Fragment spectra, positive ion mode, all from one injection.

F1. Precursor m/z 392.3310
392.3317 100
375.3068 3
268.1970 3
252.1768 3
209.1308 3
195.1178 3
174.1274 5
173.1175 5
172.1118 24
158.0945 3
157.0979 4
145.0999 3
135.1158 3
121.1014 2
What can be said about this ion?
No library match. Candidate ion formulas, none certain: C28H42N+, score 0.33. By mass alone: 174.1274 C12H16N+, 172.1118 C12H14N+, 135.1158 C10H15+, 121.1014 C9H13+. tR 5.8 min.

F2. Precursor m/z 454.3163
251.1094 15
250.1078 100
248.0917 43 C13H14NO4+
224.0903 12 C11H14NO4+
222.1127 34 C12H16NO3+
206.0806 49 C11H12NO3+
204.1012 32 C12H14NO2+
179.0701 15 C10H11O3+
178.1221 35 C11H16NO+
176.1068 42 C11H14NO+
151.1086 11
149.0952 53 C10H13O+
136.0747 26 C8H10NO+
107.0486 14 C7H7O+
What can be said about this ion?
Ion formula probably C25H44NO6+. This ion alone may not settle the call. Estimated probability 0.79. tR 5.9 min.

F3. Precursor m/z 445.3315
445.3276 33 C28H45O4+ (precursor)
443.3341 100
409.3115 63
385.3089 35 C26H41O2+ (C2H4O2 lost)
285.1850 36 C19H25O2+
239.1792 30 C18H23+
193.1208 33 C12H17O2+
149.1325 36 C11H17+
147.1151 29
145.1006 41 C11H13+
135.1167 38 C10H15+
133.1001 73 C10H13+
83.0864 29
69.0698 32 C5H9+
Best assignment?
Likely formula C28H44O4 ([M+H]+, ion C28H45O4+). Estimated probability 0.86. tR 5.9 min.

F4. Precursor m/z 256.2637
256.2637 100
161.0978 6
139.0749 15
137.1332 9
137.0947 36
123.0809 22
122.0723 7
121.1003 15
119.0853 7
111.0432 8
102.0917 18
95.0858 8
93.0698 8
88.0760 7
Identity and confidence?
The ion is C16H34NO+. A better scan would help confirm this. tR 5.9 min.

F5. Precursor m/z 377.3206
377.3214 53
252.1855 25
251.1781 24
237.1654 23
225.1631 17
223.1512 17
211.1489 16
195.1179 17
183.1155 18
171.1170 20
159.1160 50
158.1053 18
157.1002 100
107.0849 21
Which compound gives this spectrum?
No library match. Candidate ion formulas, none certain: C28H41+, score 0.70. Assuming C28H41+: main product ions: 251.1781 C19H23+, 225.1631 C17H21+, 183.1155 C14H15+, 171.1170 C13H15+, 159.1160 C12H15+, 157.1002 C12H13+, 107.0849 C8H11+. tR 5.9 min.

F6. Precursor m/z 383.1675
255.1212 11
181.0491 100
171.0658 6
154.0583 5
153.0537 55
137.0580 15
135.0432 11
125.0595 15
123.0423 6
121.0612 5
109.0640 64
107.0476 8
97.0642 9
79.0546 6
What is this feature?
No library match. Candidate ion formulas, none certain: C15H23N6O6+, score 0.22. By mass alone: 171.0658 C9H7N4+, 125.0595 C7H9O2+, 97.0642 C6H9O+, 79.0546 C6H7+. tR 5.9 min.

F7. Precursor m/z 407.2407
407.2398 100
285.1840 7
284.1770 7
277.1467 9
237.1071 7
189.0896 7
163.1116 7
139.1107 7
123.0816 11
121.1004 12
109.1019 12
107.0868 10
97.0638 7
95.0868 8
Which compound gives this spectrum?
Ion formula probably C21H36NaO6+. A better scan would help confirm this. tR 6.0 min.

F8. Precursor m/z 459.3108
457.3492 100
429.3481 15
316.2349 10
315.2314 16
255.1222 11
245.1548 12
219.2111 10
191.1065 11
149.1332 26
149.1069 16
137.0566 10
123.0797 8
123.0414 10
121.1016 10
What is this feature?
Ion formula probably C28H43O5+. A better scan would help confirm this. Much of the strong signal is not assigned to this ion. tR 6.0 min.

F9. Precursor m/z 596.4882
596.4894 24 C35H66NO6+ (precursor)
593.5340 8
394.3686 6
369.3553 25
368.3523 100 C23H46NO2+
312.2994 6
311.2946 23 C20H39O2+
237.1084 6
209.0800 5 C11H13O4+
195.0992 5
181.0846 6 C10H13O3+
123.1159 19 C9H15+
123.0798 7
123.0415 9
Best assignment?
The ion is C35H66NO6+. A better scan would help confirm this. Estimated probability 0.91. tR 6.0 min.

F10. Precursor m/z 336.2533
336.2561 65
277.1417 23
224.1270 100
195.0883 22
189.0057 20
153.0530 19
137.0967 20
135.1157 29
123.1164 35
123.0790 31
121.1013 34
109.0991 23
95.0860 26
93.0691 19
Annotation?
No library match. Candidate ion formulas, none certain: C20H34NO3+, score 0.55. Top candidate: [M+H]+ of C20H33NO3. Assuming C20H34NO3+: fragments: 224.1270 C12H18NO3+, 135.1157 C10H15+, 123.1164 C9H15+, 121.1013 C9H13+, 95.0860 C7H11+, 93.0691 C7H9+. tR 6.0 min.

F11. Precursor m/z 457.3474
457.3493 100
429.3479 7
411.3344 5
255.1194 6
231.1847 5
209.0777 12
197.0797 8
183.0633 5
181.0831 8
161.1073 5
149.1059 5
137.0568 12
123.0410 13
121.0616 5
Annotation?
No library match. No formula scored well. By mass alone: 161.1073 C10H13N2+. tR 6.0 min.

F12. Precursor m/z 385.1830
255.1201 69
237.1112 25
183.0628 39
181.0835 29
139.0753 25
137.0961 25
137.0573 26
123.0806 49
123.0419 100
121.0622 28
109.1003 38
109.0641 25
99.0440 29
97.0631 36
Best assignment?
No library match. No formula scored well. By mass alone: 139.0753 C8H11O2+, 137.0961 C9H13O+, 109.1003 C8H13+, 99.0440 C5H7O2+. tR 6.0 min.

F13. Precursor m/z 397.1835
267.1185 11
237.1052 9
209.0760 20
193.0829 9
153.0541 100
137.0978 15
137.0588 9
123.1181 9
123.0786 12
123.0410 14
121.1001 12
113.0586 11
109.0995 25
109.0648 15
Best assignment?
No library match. No formula scored well. By mass alone: 153.0541 C8H9O3+, 109.0648 C7H9O+. tR 6.1 min.

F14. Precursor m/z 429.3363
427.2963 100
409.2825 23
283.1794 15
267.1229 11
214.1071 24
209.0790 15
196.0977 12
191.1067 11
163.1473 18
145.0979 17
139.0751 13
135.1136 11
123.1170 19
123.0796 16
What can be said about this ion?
Ion formula probably C28H45O3+. Much of the strong signal is not assigned to this ion. tR 6.1 min.

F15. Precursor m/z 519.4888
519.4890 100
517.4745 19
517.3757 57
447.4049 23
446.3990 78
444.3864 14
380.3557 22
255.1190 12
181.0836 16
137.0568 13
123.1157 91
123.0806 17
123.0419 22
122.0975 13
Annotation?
Ion formula probably C33H63N2O2+. A better scan would help confirm this. tR 6.2 min.

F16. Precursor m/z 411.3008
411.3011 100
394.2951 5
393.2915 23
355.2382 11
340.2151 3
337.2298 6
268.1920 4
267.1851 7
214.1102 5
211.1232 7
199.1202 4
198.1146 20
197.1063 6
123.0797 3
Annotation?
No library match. No formula scored well. Neutral losses: C4H8 to 355.2382. tR 6.2 min.

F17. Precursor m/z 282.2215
282.2220 100 C20H28N+ (precursor)
239.1179 7
238.1101 6
225.1006 9
211.1352 18 C15H17N+•
210.1274 12 C15H16N+ (C5H12 lost)
170.0969 5
169.0886 6
146.0597 4
137.0963 5
135.0979 11
134.0962 88 C9H12N+
123.0788 9
95.0846 4 C7H11+
Identity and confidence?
The ion is C20H28N+. A better scan would help confirm this. Estimated probability 0.98. tR 6.2 min.
Possible structures for C20H27N [M+H]+ (probability): N-phenyl-4-(2,4,4-trimethylpentan-2-yl)aniline, CC(C)(C)CC(C)(C)c1ccc(Nc2ccccc2)cc1 (24%); not listed (76%)

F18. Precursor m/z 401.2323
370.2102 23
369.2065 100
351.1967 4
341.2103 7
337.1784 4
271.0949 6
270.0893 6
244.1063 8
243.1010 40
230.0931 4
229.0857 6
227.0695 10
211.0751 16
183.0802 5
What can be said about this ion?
Likely formula C24H32O5 ([M+H]+, ion C24H33O5+). tR 6.2 min.

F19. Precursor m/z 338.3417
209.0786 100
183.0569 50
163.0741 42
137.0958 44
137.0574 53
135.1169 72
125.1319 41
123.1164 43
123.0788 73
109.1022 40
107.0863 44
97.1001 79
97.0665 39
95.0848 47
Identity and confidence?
Ion formula probably C22H44NO+. The call may need more than this one scan. tR 6.2 min.

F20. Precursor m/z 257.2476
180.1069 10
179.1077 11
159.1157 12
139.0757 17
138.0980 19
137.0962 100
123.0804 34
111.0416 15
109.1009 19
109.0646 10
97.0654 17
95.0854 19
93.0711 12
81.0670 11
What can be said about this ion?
Ion formula probably C16H33O2+. A better scan would help confirm this. tR 6.2 min.

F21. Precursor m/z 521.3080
521.3094 100 C27H46NaO8+ (precursor)
519.4058 12
519.3267 11
467.2634 19
218.0823 12
209.0785 11 C9H14NaO4+
195.0992 11 C9H16NaO3+
195.0661 12
181.0844 11 C10H13O3+
179.0697 11 C10H11O3+
151.0741 11 C9H11O2+
123.1153 16
123.0797 12
123.0411 12
Which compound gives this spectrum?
Likely formula C27H46O8 ([M+Na]+, ion C27H46NaO8+). A better scan would help confirm this. Estimated probability 0.80. tR 6.3 min.

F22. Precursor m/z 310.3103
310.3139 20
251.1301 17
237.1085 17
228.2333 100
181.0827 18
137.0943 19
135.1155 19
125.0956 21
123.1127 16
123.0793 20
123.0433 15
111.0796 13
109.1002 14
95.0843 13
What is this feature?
Ion formula probably C20H40NO+. tR 6.3 min.

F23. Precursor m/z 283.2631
239.1166 45
225.1013 100
149.1324 48 C11H17+
137.0956 59 C9H13O+
135.1155 78 C10H15+
123.0797 81
121.1004 86 C9H13+
111.0791 56 C7H11O+
109.0991 64
107.0851 58 C8H11+
97.1000 45 C7H13+
97.0639 51 C6H9O+
95.0847 62 C7H11+
83.0858 48 C6H11+
Best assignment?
Likely formula C18H34O2 ([M+H]+, ion C18H35O2+). Estimated probability 0.82. tR 6.3 min.

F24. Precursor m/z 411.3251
393.3148 14 C28H41O+ (H2O lost)
237.1102 10
209.0800 15
192.1107 8
191.1062 100 C12H15O2+
175.1122 20
173.0951 91 C12H13O+
145.1007 10 C11H13+
139.0745 8 C8H11O2+
123.1150 9
123.0794 9
123.0420 13
121.0993 8
109.1002 11 C8H13+
Which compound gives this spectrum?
Likely formula C28H42O2 ([M+H]+, ion C28H43O2+). Likely class: Steroids and steroid derivatives. Estimated probability 0.80. tR 6.3 min.
Possible structures (probability): C=C(CCC(C)C1CCC2C3=C(CCC21C)C1(C)CCC(O)CC1=CC3=O)C(C)C as [M+H]+ (in silico) (13%); Ergosterol peroxide, CC(C)C(C)C=CC(C)C1CCC2C1(C)CCC1C23C=CC2(CC(O)CCC12C)OO3 as [M+H-H2O]+ (7%); not listed (80%)

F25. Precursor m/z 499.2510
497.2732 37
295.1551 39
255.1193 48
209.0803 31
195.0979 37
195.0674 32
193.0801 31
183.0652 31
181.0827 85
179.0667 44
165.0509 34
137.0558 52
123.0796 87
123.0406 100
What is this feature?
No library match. No formula scored well. tR 6.3 min.

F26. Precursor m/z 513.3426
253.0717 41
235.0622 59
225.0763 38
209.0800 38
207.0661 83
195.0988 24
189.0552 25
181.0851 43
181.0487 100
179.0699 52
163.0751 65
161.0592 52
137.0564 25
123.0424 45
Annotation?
Likely formula C28H48O8 ([M+H]+, ion C28H49O8+). tR 6.4 min.

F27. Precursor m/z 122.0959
122.0955 100 C8H12N+ (precursor)
120.0801 23
108.0791 4
108.0568 3
107.0719 20 C7H9N+•
106.0648 27 C7H8N+ (CH4 lost)
105.0442 5
95.0498 5
92.0482 3 C6H6N+ (C2H6 lost)
82.0731 4
81.0687 3 C6H9+ (C2H3N lost)
79.0544 23 C6H7+ (C2H5N lost)
77.0380 8 C6H5+ (C2H7N lost)
What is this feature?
Likely formula C8H11N ([M+H]+, ion C8H12N+). Estimated probability 0.89. tR 6.5 min.
Possible structures for C8H11N [M+H]+ (probability): 2,4,6-Trimethylpyridine, Cc1cc(C)nc(C)c1 (21%); 3,5-Xylidine, Cc1cc(C)cc(N)c1 (4%); 2,3-Xylidine, Cc1cccc(N)c1C (3%); 2,4-Dimethylaniline, Cc1ccc(N)c(C)c1 (3%); not listed (69%)

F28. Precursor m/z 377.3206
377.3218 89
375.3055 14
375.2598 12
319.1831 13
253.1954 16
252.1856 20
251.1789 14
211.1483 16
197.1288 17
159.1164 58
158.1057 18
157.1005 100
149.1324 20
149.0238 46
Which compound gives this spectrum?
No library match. No formula scored well. By mass alone: 159.1164 C12H15+, 157.1005 C12H13+, 149.1324 C11H17+. tR 6.6 min.

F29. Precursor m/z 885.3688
885.3677 100 C53H59O8P2+ (precursor)
808.3270 19
807.3217 45 C47H53O8P2+ (C6H6 lost)
769.2999 8
768.2960 24
767.2907 52 C51H44O5P+
690.2463 11
689.2451 35 C45H38O5P+
650.2164 11
649.2115 25
571.1621 9 C29H33O8P2+
455.1035 10
377.0537 11 C14H19O8P2+
119.0853 68 C9H11+
What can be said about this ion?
Tentatively CC(C)(c1ccccc1)c1ccc(OP2(=O)OCC3(CO2)COP(=O)(Oc2ccc(C(C)(C)c4ccccc4)cc2C(C)(C)c2ccccc2)OC3)c(C(C)(C)c2ccccc2)c1 (C53H58O8P2, [M+H]+). Estimated probability 0.55. tR 6.6 min.
Possible structures for C53H58O8P2 [M+H]+ (probability): CC(C)(c1ccccc1)c1ccc(OP2(=O)OCC3(CO2)COP(=O)(Oc2ccc(C(C)(C)c4ccccc4)cc2C(C)(C)c2ccccc2)OC3)c(C(C)(C)c2ccccc2)c1 (55%); not listed (45%)

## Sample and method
Source: Curreya grandicipis
Instrument: impact HD
Preparation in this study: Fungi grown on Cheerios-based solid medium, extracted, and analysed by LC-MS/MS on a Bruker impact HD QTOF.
Material: fungal culture extract
Medium: Cheerios-based medium
Title: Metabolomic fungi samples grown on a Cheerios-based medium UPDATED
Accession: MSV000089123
